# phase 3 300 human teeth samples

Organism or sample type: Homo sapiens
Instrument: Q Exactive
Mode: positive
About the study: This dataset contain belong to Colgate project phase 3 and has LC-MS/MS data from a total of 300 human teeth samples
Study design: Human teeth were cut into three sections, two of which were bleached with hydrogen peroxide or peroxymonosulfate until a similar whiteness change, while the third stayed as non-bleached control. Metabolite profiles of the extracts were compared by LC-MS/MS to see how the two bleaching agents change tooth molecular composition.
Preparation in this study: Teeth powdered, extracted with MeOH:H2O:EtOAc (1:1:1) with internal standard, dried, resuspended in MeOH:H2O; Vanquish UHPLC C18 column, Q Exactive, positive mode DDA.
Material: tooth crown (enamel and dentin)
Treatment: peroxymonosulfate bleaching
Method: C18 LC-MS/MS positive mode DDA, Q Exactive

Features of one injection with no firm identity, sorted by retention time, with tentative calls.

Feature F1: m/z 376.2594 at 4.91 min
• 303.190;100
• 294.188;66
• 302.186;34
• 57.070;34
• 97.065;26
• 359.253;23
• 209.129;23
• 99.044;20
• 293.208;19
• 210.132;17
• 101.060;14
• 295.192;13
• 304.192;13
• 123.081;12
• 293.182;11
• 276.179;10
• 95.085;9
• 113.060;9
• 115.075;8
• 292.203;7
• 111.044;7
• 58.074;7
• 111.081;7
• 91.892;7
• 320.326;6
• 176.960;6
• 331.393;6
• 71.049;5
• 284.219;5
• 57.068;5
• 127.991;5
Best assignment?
Ion formula C21H34N3O3+; adduct and structure open. This scan alone may not settle the call. Much of the strong signal is not assigned to this ion.

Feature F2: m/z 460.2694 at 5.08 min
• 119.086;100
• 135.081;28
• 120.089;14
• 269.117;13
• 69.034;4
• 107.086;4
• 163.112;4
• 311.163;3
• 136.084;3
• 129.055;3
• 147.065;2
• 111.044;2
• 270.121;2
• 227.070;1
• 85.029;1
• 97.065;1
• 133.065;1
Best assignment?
Small ions: 135.081 C9H11O+, 119.086 C9H11+. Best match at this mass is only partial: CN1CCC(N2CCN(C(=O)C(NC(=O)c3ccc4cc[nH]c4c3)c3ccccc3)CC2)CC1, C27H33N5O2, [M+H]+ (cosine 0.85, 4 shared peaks).

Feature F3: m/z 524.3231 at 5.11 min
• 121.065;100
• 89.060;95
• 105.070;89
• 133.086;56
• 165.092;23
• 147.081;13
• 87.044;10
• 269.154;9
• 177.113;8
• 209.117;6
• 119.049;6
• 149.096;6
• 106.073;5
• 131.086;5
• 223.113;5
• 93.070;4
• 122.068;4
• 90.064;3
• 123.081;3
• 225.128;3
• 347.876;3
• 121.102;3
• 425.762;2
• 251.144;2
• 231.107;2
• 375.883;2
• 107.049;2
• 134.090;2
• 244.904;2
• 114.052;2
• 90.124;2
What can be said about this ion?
Ion formula probably C28H46NO8+. Confidence 0.57.
Annotated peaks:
269.154: C18H21O2+
223.113: C16H15O+
209.117: C12H17O3+
165.092: C10H13O2+
149.096: C10H13O+
147.081: C10H11O+
131.086: C10H11+
121.065: C8H9O+
119.049: C8H7O+
105.070: C8H9+
93.070: C7H9+
87.044: C4H7O2+

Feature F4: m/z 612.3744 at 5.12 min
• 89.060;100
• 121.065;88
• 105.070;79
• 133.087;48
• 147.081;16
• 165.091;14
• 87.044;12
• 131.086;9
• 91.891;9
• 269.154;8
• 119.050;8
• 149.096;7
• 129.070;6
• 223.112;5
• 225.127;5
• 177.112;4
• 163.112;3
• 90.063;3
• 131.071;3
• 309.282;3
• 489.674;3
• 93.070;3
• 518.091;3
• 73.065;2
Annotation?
Likely formula C32H50O10 ([M+NH4]+, ion C32H54NO10+). Confidence 0.89.
Chance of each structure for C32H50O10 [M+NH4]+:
CC(c1ccccc1)c1ccc(OCCOCCOCCOCCOCCOCCOCCOCCOCCO)cc1 (in silico) (0.09)
OCCOCCOCCOCCOCCOCCOCCOCCOCCOc1ccccc1CCc1ccccc1 (in silico) (0.03)
none of these (0.88)
Annotated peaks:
269.154: C18H21O2+
225.127: C16H17O+
223.112: C16H15O+
165.091: C10H13O2+
149.096: C10H13O+
147.081: C10H11O+
133.087: C6H13O3+
131.086: C10H11+
129.070: C10H9+
121.065: C8H9O+
119.050: C8H7O+
105.070: C8H9+
89.060: C4H9O2+
87.044: C4H7O2+

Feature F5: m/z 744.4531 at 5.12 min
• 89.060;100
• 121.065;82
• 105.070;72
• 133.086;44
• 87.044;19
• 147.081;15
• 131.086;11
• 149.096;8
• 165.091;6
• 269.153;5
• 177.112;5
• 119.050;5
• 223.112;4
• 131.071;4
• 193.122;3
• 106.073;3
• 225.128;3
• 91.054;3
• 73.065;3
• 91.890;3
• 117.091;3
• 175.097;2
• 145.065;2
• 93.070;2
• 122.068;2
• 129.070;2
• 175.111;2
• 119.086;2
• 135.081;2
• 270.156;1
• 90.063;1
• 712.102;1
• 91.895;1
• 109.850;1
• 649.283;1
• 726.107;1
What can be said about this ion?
Likely formula C38H62O13 ([M+NH4]+, ion C38H66NO13+). Confidence 0.88.
Annotated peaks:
177.112: C8H17O4+
165.091: C10H13O2+
149.096: C10H13O+
147.081: C10H11O+
133.086: C6H13O3+
131.086: C10H11+
121.065: C8H9O+
119.050: C8H7O+
105.070: C8H9+
89.060: C4H9O2+
87.044: C4H7O2+

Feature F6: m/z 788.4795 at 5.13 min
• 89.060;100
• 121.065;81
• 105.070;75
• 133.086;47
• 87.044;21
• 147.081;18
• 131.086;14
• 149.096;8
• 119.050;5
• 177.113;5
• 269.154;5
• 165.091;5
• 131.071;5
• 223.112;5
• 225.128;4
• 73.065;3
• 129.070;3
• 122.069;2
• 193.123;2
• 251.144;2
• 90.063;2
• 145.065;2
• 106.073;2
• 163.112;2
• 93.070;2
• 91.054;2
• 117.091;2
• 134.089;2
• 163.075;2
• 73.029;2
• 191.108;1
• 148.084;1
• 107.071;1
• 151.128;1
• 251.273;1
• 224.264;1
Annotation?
Likely formula C40H66O14 ([M+NH4]+, ion C40H70NO14+). Confidence 0.80.
Annotated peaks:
269.154: C18H21O2+
225.128: C16H17O+
223.112: C16H15O+
177.113: C8H17O4+
165.091: C10H13O2+
149.096: C10H13O+
147.081: C10H11O+
133.086: C6H13O3+
131.086: C10H11+
131.071: C6H11O3+
121.065: C8H9O+
119.050: C8H7O+
105.070: C8H9+
89.060: C4H9O2+
87.044: C4H7O2+

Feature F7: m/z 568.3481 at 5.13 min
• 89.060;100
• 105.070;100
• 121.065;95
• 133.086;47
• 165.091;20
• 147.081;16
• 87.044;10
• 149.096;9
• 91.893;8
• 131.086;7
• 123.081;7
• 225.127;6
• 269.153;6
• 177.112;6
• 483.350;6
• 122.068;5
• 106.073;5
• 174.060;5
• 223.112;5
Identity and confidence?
Likely formula C30H46O9 ([M+NH4]+, ion C30H50NO9+). Confidence 0.87.
Chance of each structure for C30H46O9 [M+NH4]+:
CC(c1ccccc1)c1ccc(OCCOCCOCCOCCOCCOCCOCCOCCO)cc1 (in silico) (0.10)
none of these (0.90)
Annotated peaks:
269.153: C18H21O2+
223.112: C16H15O+
177.112: C8H17O4+
165.091: C10H13O2+
149.096: C10H13O+
147.081: C10H11O+
133.086: C6H13O3+
131.086: C10H11+
121.065: C8H9O+
105.070: C8H9+
89.060: C4H9O2+
87.044: C4H7O2+

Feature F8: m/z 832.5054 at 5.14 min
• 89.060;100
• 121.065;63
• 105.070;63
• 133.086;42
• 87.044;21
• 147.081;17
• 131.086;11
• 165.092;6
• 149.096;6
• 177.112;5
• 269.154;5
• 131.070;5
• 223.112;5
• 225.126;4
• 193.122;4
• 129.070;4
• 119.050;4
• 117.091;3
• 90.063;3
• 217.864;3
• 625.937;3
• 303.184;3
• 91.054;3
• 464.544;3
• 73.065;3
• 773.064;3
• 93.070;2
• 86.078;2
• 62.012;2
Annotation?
Likely formula C42H70O15 ([M+NH4]+, ion C42H74NO15+). Confidence 0.82.
Annotated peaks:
269.154: C18H21O2+
223.112: C16H15O+
193.122: C12H17O2+
177.112: C8H17O4+
165.092: C10H13O2+
149.096: C10H13O+
147.081: C10H11O+
133.086: C6H13O3+
131.086: C10H11+
131.070: C6H11O3+
121.065: C8H9O+
105.070: C8H9+
89.060: C4H9O2+
87.044: C4H7O2+

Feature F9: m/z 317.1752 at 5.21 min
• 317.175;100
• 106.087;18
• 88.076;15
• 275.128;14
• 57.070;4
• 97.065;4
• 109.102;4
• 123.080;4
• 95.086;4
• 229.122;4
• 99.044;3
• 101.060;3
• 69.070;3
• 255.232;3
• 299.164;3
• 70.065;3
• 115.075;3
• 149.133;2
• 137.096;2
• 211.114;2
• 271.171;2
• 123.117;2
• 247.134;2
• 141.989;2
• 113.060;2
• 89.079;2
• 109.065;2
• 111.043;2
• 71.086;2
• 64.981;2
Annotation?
Mass differences fit C3H6 to 275.128, CH2O2 to 271.171. Small ions: 149.133 C11H17+, 137.096 C9H13O+, 123.117 C9H15+, 115.075 C6H11O2+, 113.060 C6H9O2+, 109.102 C8H13+, 109.065 C7H9O+, 106.087 C4H12NO2+, 101.060 C5H9O2+, 99.044 C5H7O2+, 97.065 C6H9O+, 95.086 C7H11+, 88.076 C4H10NO+, 71.086 C5H11+, 70.065 C4H8N+, 69.070 C5H9+, 57.070 C4H9+.

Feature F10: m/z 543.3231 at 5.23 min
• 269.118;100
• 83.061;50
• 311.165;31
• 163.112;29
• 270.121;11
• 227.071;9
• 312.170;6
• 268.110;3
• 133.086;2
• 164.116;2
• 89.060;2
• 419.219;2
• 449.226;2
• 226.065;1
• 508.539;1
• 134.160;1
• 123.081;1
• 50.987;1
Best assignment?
Small ions: 163.112 C11H15O+, 83.061 C4H7N2+.

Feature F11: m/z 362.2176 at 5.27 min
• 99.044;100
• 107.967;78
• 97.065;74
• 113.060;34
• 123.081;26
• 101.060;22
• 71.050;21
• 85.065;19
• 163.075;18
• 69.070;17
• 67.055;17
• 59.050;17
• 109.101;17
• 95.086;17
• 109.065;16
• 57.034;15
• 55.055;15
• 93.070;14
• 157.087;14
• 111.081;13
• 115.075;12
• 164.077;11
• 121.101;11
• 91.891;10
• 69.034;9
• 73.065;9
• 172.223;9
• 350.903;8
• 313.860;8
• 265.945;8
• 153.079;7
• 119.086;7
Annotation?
Ion formula probably C17H32NO7+. Confidence 0.67.
Annotated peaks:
163.075: C10H11O2+
157.087: C8H13O3+
121.101: C9H13+
119.086: C9H11+
115.075: C6H11O2+
113.060: C6H9O2+
111.081: C7H11O+
109.101: C8H13+
109.065: C7H9O+
101.060: C5H9O2+
99.044: C5H7O2+
97.065: C6H9O+
95.086: C7H11+
93.070: C7H9+
85.065: C5H9O+
73.065: C4H9O+
71.050: C4H7O+
69.070: C5H9+
69.034: C4H5O+
67.055: C5H7+
59.050: C3H7O+
57.034: C3H5O+
55.055: C4H7+

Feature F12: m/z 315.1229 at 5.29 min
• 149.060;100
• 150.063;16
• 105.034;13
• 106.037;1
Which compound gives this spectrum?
Likely Diethylene glycol dibenzoate, O=C(OCCOCCOC(=O)c1ccccc1)c1ccccc1 (C18H18O5, [M+H]+). Confidence 0.84.
Chance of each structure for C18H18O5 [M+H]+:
Diethylene glycol dibenzoate, O=C(OCCOCCOC(=O)c1ccccc1)c1ccccc1 (0.84)
none of these (0.16)
Annotated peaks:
149.060: C9H9O2+
105.034: C7H5O+ benzoyl

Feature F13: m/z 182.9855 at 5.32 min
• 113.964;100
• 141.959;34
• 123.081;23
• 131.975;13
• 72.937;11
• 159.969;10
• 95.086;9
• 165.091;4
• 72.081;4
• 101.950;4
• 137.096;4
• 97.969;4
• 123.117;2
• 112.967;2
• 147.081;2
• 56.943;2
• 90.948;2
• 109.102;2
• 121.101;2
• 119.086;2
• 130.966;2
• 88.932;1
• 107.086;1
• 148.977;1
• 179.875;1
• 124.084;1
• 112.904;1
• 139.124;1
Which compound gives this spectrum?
Likely inorganic or metal-containing ion. Confidence 0.80.

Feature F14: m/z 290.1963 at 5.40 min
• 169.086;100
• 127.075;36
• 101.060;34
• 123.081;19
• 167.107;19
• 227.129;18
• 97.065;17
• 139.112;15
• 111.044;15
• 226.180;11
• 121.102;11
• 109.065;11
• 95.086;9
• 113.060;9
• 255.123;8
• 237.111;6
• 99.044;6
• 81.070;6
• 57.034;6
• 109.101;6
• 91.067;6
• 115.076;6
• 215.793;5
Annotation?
Likely formula C14H24O5 ([M+NH4]+, ion C14H28NO5+). Confidence 0.90.
Annotated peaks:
227.129: C12H19O4+ loss of C2H9NO
226.180: C13H24NO2+ loss of CH2O2 + H2O
139.112: C9H15O+
127.075: C7H11O2+
121.102: C9H13+
115.076: C6H11O2+
113.060: C6H9O2+
111.044: C6H7O2+
109.101: C8H13+
109.065: C7H9O+
101.060: C5H9O2+
99.044: C5H7O2+
97.065: C6H9O+
95.086: C7H11+
81.070: C6H9+
57.034: C3H5O+

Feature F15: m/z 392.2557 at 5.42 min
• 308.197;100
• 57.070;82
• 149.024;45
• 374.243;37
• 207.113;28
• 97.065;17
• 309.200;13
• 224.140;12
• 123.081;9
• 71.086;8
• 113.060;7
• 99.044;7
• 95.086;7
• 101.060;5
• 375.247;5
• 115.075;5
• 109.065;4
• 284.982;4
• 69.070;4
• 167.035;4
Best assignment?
Likely formula C21H33N3O4 ([M+H]+, ion C21H34N3O4+). Confidence 0.78.
Chance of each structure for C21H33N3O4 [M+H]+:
CC(C)(C)C(=O)Nc1cc(NC(=O)C(C)(C)C)c(O)c(NC(=O)C(C)(C)C)c1 (in silico) (0.15)
none of these (0.85)
Annotated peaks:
308.197: C16H26N3O3+ loss of C5H8O
224.140: C11H18N3O2+
207.113: C11H15N2O2+
167.035: C8H7O4+
149.024: C8H5O3+
115.075: C6H11O2+
113.060: C6H9O2+
109.065: C7H9O+
101.060: C5H9O2+
99.044: C5H7O2+
97.065: C6H9O+
95.086: C7H11+
71.086: C5H11+
69.070: C5H9+
57.070: C4H9+

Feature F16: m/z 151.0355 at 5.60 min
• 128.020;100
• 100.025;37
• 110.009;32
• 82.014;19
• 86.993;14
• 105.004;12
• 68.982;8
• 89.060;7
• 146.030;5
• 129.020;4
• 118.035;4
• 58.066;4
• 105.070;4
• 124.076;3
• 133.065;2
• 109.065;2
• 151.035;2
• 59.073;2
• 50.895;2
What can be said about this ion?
Probably not a sample metabolite as such: magnesium adduct ion, MgC5H7N2O2+. Confidence 0.79.
